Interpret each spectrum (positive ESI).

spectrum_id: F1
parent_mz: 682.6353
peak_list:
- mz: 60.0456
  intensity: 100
  label: "C2H6NO+"
- mz: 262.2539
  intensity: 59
  label: "C18H32N+"
- mz: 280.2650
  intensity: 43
  label: "C18H34NO+"
- mz: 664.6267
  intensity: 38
  label: "C42H82NO4+ (loss of H2O)"
- mz: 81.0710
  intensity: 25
  label: "C6H9+"
- mz: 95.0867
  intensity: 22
  label: "C7H11+"
- mz: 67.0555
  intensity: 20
  label: "C5H7+"
- mz: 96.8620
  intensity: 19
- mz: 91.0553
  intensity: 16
  label: "C7H7+"
- mz: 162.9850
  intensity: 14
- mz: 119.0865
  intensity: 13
  label: "C9H11+"
- mz: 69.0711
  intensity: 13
  label: "C5H9+"
- mz: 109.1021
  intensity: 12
  label: "C8H13+"
- mz: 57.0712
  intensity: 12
  label: "C4H9+"
- mz: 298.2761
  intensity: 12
  label: "C18H36NO2+"
- mz: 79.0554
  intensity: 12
  label: "C6H7+"
- mz: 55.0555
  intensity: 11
  label: "C4H7+"
- mz: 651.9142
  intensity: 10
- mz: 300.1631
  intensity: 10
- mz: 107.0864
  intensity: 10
  label: "C8H11+"
- mz: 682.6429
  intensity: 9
  label: "C42H84NO5+ (precursor)"
- mz: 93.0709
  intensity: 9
  label: "C7H9+"
- mz: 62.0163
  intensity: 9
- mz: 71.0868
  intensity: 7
  label: "C5H11+"
- mz: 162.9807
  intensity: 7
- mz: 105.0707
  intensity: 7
  label: "C8H9+"
- mz: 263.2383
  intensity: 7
  label: "C18H31O+"
- mz: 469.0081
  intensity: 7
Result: C42H84NO5+; most likely C42H83NO5 as [M+H]+. No structure assigned. Estimated probability 0.96.

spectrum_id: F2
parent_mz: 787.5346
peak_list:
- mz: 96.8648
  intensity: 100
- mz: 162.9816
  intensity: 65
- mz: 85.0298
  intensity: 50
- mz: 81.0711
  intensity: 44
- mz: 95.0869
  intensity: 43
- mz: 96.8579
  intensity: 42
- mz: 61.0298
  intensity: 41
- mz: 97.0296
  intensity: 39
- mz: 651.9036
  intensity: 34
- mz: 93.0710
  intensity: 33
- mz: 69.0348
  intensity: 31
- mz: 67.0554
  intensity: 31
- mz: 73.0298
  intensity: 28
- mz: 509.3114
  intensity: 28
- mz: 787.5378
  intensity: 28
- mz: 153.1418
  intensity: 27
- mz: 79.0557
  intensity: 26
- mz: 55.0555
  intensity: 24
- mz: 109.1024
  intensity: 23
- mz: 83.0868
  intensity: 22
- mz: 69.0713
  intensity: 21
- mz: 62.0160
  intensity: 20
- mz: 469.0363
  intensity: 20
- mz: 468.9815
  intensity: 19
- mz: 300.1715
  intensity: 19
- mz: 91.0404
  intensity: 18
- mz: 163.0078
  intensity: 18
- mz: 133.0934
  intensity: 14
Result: Low-mass fragments fit 109.1024 C8H13+, 97.0296 C5H5O2+, 93.0710 C7H9+. No formula scored well. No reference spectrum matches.

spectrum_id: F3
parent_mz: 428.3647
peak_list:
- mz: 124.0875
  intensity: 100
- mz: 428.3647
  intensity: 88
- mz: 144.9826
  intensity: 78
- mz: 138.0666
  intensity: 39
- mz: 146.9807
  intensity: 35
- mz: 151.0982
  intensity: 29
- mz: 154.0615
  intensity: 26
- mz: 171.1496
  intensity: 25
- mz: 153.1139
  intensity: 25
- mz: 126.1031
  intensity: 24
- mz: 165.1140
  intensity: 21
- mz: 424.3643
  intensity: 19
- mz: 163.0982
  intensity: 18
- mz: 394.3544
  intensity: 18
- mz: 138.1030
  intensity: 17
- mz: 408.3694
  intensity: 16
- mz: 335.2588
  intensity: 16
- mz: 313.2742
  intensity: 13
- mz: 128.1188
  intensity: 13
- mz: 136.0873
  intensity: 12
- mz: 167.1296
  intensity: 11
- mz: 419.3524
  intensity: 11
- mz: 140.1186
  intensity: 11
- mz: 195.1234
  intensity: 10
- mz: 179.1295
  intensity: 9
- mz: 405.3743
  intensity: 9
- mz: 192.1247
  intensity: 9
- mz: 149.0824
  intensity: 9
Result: Low-mass fragments fit 167.1296 C8H15N4+, 154.0615 C6H8N3O2+, 153.1139 C7H13N4+, 140.1186 C7H14N3+, 138.1030 C7H12N3+, 138.0666 C6H8N3O+, 136.0873 C7H10N3+, 128.1188 C6H14N3+, 126.1031 C6H12N3+, 124.0875 C6H10N3+. No formula scored well. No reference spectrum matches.

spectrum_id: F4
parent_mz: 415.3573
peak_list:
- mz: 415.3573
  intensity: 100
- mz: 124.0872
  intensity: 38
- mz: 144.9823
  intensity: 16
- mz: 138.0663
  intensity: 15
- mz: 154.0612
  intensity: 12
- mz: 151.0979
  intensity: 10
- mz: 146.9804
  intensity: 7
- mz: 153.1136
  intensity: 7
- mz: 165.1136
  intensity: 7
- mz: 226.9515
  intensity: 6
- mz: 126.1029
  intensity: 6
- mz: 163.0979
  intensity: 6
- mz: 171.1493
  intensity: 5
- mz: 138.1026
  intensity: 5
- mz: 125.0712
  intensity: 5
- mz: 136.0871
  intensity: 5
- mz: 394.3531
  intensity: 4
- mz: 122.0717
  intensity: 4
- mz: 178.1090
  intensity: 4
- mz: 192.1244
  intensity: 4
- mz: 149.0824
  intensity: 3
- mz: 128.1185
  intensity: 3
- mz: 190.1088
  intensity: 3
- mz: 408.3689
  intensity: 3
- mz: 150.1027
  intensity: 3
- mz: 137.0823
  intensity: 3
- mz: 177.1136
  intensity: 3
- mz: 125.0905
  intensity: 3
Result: The ion is C28H47O2+. This scan alone may not settle the call.

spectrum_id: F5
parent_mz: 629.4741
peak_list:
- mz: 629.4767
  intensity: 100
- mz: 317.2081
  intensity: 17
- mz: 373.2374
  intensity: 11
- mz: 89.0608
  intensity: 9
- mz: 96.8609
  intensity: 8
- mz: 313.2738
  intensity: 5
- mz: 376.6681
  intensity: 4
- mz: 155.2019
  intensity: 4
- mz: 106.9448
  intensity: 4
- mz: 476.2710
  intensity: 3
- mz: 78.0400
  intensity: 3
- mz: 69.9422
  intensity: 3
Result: The ion is C37H66NaO6+. Another ion of the same compound would help confirm this.

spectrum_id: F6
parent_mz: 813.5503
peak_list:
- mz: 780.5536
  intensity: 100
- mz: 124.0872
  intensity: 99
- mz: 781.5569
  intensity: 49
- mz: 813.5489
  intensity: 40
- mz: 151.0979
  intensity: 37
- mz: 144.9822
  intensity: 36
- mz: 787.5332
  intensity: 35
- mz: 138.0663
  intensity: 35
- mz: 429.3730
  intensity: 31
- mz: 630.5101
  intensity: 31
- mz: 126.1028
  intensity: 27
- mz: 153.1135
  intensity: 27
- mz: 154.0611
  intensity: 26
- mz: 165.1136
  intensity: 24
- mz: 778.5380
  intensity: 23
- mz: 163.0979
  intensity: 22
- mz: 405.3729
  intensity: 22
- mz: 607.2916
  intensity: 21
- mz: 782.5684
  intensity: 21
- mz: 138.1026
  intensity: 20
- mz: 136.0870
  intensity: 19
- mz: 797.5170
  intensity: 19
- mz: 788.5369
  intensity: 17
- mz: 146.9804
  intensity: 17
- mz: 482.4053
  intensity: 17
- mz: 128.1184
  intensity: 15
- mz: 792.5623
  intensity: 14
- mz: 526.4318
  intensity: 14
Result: Low-mass fragments fit 138.1026 C7H12N3+, 138.0663 C6H8N3O+, 136.0870 C7H10N3+, 128.1184 C6H14N3+, 126.1028 C6H12N3+, 124.0872 C6H10N3+. No formula scored well. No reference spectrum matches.

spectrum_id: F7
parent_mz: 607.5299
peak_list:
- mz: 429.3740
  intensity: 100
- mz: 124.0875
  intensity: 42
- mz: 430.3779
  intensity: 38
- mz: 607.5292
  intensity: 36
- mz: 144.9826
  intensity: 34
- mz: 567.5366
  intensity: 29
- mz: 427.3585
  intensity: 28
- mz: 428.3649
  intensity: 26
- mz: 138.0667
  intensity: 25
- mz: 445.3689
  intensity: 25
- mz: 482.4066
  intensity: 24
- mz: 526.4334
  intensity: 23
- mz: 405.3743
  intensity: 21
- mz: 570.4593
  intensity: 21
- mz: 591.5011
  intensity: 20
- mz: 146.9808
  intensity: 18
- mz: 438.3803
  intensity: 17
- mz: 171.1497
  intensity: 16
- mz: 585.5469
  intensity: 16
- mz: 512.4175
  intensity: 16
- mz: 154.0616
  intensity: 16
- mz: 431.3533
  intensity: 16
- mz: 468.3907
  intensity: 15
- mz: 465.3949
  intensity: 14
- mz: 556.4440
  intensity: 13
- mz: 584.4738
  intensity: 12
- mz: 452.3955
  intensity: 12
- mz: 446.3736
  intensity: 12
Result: Low-mass fragments fit 154.0616 C6H8N3O2+, 138.0667 C6H8N3O+, 124.0875 C6H10N3+. No formula scored well. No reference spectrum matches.

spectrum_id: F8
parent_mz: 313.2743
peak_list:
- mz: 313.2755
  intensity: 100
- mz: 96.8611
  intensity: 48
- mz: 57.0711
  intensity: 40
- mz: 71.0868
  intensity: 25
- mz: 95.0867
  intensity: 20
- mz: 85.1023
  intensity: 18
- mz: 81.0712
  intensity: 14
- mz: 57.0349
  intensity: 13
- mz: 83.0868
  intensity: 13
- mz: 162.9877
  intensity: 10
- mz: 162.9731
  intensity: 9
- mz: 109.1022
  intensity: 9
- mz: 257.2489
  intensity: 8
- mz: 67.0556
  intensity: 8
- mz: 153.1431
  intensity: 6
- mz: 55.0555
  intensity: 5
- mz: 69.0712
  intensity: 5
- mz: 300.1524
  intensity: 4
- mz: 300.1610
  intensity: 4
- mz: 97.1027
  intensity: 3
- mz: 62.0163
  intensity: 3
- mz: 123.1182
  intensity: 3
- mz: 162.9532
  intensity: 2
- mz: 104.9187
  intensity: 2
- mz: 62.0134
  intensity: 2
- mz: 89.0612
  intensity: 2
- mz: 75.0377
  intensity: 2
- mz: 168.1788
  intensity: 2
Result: Low-mass fragments fit 123.1182 C9H15+, 109.1022 C8H13+, 95.0867 C7H11+, 85.1023 C6H13+. No formula scored well. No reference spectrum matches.

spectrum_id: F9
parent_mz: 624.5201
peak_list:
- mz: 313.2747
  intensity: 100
  label: "C19H37O3+"
- mz: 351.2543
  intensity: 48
  label: "C21H35O4+"
- mz: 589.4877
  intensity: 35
  label: "C37H65O5+ (loss of H2O + NH3)"
- mz: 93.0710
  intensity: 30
  label: "C7H9+"
- mz: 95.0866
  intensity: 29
  label: "C7H11+"
- mz: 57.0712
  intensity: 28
  label: "C4H9+"
- mz: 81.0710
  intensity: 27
  label: "C6H9+"
- mz: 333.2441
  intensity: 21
  label: "C21H33O3+"
- mz: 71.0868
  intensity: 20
  label: "C5H11+"
- mz: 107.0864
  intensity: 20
  label: "C8H11+"
- mz: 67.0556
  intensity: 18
  label: "C5H7+"
- mz: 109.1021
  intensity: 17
  label: "C8H13+"
- mz: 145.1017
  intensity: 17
  label: "C11H13+"
- mz: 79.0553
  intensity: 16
  label: "C6H7+"
- mz: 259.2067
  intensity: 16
  label: "C18H27O+"
- mz: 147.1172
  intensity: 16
  label: "C11H15+"
- mz: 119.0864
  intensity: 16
  label: "C9H11+"
- mz: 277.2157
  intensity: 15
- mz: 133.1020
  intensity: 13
  label: "C10H13+"
- mz: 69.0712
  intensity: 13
  label: "C5H9+"
- mz: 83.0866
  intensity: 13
  label: "C6H11+"
- mz: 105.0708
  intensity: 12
  label: "C8H9+"
- mz: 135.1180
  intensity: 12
  label: "C10H15+"
- mz: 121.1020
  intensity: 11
  label: "C9H13+"
- mz: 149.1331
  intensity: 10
  label: "C11H17+"
- mz: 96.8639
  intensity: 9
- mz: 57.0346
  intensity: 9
  label: "C3H5O+"
- mz: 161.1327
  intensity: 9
  label: "C12H17+"
Result: Best ion formula, uncertain: C37H70NO6+.

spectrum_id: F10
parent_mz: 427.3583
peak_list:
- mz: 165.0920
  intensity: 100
  label: "C10H13O2+"
- mz: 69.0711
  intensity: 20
  label: "C5H9+"
- mz: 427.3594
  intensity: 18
  label: "C29H47O2+ (precursor)"
- mz: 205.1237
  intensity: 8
  label: "C13H17O2+"
- mz: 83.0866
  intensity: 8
  label: "C6H11+"
- mz: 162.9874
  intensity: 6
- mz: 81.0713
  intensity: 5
  label: "C6H9+"
- mz: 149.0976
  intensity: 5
  label: "C10H13O+"
- mz: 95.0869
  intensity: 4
  label: "C7H11+"
- mz: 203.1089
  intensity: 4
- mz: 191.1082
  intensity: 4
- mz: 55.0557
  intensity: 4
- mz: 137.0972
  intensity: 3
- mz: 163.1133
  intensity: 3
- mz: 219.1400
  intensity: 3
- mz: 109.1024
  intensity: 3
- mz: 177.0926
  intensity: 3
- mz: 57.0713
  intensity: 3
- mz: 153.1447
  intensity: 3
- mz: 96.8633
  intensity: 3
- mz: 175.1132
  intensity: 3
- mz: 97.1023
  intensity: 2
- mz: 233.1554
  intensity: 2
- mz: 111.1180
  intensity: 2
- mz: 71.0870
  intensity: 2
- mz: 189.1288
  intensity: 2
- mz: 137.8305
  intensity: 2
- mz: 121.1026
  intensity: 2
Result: C29H47O2+; most likely C29H46O2 as [M+H]+. No structure assigned. Estimated probability 0.84.
Structure candidates for C29H46O2 [M+H]+, most likely first: CC(C)=CCCC(C)=CCCC(C)CCCC1(C)CCc2c(C)c(O)c(C)c(C)c2O1: 49%; not listed: 51%

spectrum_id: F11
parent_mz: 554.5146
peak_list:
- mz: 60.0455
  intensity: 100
  label: "C2H6NO+"
- mz: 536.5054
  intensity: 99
  label: "C34H66NO3+ (loss of H2O)"
- mz: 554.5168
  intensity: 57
  label: "C34H68NO4+ (precursor)"
- mz: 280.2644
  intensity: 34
  label: "C18H34NO+"
- mz: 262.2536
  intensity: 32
  label: "C18H32N+"
- mz: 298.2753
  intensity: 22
  label: "C18H36NO2+"
- mz: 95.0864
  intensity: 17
  label: "C7H11+"
- mz: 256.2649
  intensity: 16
  label: "C16H34NO+"
- mz: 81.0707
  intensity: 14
  label: "C6H9+"
- mz: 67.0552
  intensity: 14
  label: "C5H7+"
- mz: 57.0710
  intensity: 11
  label: "C4H9+"
- mz: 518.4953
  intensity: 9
  label: "C34H64NO2+ (loss of 2 H2O)"
- mz: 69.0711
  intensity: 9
  label: "C5H9+"
- mz: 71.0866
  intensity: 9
  label: "C5H11+"
- mz: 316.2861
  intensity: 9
  label: "C18H38NO3+"
- mz: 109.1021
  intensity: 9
  label: "C8H13+"
- mz: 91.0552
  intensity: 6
  label: "C7H7+"
- mz: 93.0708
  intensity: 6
  label: "C7H9+"
- mz: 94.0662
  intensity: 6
  label: "C6H8N+"
- mz: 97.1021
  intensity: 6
  label: "C7H13+"
- mz: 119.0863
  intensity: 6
  label: "C9H11+"
- mz: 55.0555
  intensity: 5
  label: "C4H7+"
- mz: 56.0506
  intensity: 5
  label: "C3H6N+"
- mz: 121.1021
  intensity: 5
  label: "C9H13+"
- mz: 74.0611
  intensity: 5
  label: "C3H8NO+"
- mz: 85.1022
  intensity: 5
  label: "C6H13+"
- mz: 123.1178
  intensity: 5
  label: "C9H15+"
- mz: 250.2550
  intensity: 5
  label: "C17H32N+"
Result: A weak lead: Cer 34:1;O3, C34H67NO4, [M+H]+. Estimated probability 0.65.

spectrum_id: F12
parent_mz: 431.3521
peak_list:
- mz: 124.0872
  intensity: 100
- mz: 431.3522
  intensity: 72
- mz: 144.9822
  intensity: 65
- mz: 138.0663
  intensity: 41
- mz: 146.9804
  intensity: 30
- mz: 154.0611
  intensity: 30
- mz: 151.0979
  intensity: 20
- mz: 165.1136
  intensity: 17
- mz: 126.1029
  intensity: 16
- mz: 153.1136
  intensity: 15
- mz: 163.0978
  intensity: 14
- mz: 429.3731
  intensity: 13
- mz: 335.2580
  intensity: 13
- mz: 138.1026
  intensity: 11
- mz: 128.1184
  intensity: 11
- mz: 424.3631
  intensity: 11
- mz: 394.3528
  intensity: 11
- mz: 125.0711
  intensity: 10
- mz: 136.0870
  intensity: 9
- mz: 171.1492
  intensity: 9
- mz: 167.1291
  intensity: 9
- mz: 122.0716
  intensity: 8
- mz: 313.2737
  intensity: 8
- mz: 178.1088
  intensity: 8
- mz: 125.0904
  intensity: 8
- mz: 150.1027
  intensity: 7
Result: The ion is C28H47O3+. This scan alone may not settle the call.

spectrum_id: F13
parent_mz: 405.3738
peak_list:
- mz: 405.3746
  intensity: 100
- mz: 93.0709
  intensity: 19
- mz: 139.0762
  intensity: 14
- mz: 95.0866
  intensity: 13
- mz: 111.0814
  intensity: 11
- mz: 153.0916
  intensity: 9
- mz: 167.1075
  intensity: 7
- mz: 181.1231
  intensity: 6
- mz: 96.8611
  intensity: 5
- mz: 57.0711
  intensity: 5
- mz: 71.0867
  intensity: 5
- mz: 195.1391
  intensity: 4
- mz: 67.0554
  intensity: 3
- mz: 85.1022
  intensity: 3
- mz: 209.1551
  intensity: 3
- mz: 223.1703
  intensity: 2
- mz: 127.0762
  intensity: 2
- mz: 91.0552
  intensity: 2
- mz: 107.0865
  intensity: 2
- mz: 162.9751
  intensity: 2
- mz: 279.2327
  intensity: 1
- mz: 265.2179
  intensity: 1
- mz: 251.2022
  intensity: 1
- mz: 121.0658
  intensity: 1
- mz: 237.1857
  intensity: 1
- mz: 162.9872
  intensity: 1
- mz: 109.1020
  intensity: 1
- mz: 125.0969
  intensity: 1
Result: Candidate ion formulas, none certain: C27H49O2+, score 0.70. Under C27H49O2+: fragments: 279.2327 C18H31O2+, 265.2179 C17H29O2+, 251.2022 C16H27O2+, 237.1857 C15H25O2+, 223.1703 C14H23O2+, 209.1551 C13H21O2+, 195.1391 C12H19O2+, 181.1231 C11H17O2+, 167.1075 C10H15O2+, 153.0916 C9H13O2+, 139.0762 C8H11O2+, 127.0762 C7H11O2+, 125.0969 C8H13O+, 121.0658 C8H9O+, 111.0814 C7H11O+, 109.1020 C8H13+, 107.0865 C8H11+, 95.0866 C7H11+, 93.0709 C7H9+, 91.0552 C7H7+, 85.1022 C6H13+, 71.0867 C5H11+, 67.0554 C5H7+, 57.0711 C4H9+. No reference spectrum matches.

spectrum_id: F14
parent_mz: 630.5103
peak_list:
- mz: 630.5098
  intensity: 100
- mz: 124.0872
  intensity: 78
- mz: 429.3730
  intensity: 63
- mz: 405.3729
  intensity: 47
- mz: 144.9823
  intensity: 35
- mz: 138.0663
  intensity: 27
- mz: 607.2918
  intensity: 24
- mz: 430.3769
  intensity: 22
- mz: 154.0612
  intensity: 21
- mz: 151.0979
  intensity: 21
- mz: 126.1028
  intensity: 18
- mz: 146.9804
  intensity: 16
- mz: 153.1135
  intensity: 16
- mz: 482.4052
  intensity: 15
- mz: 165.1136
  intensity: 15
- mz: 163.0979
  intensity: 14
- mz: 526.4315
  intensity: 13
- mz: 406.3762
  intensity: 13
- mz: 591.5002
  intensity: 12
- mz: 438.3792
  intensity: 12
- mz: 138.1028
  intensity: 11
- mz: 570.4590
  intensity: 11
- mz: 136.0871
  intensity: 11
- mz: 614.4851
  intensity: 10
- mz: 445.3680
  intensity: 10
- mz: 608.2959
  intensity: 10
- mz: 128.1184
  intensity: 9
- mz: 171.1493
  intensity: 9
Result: The ion is C39H68NO5+. This scan alone may not settle the call.

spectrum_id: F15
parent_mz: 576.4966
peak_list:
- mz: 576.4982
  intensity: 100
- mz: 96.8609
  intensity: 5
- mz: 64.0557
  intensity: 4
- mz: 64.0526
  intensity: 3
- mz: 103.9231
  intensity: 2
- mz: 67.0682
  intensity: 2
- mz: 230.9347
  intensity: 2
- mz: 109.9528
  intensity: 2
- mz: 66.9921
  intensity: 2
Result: The ion is C34H67NNaO4+. Another ion of the same compound would help confirm this.
